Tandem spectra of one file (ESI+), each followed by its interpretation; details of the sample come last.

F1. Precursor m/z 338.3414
81.0684/0.026
83.0838/0.046
95.0842/0.033
97.1003/0.050 C7H13+
100.0740/0.022
109.1005/0.025 C8H13+
111.0798/0.019 C7H11O+
111.1151/0.043
114.0898/0.037
121.0991/0.024
123.1151/0.021
128.1061/0.032 C7H14NO+
135.1154/0.027
139.1111/0.022 C9H15O+
142.1207/0.019
149.1317/0.026 C11H17+
156.1377/0.023 C9H18NO+
163.1472/0.020 C12H19+
303.3034/0.061 C22H39+ (H2O + NH3 lost)
321.3149/0.164 C22H41O+ (NH3 lost)
322.3194/0.035
338.3417/1.000 precursor
Interpretation: Tentatively the lipid FA 22:1 amide (C22H43NO, [M+H]+). Retention 8.3 min.

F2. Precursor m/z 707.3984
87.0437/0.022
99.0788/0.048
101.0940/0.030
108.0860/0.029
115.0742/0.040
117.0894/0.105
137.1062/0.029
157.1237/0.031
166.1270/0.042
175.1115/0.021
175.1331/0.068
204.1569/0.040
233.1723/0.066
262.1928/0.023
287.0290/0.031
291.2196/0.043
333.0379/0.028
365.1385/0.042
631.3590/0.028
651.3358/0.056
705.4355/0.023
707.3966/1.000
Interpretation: Neutral losses: C4H8 to 651.3358. Low-mass fragments fit 87.0437 C4H7O2+. Retention 8.3 min.

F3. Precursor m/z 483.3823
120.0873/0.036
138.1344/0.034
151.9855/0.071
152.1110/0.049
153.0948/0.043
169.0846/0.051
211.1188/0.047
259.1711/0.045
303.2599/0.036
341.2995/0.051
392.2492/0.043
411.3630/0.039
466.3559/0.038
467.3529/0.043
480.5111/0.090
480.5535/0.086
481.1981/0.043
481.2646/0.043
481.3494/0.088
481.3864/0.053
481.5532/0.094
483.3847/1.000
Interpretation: Best ion formula, uncertain: C32H51O3+. This scan alone may not settle the call. Retention 8.3 min.

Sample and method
Organism or sample type: Homo sapiens
Acquired on: maXis
Material: feces
Title: Danone fermentation study
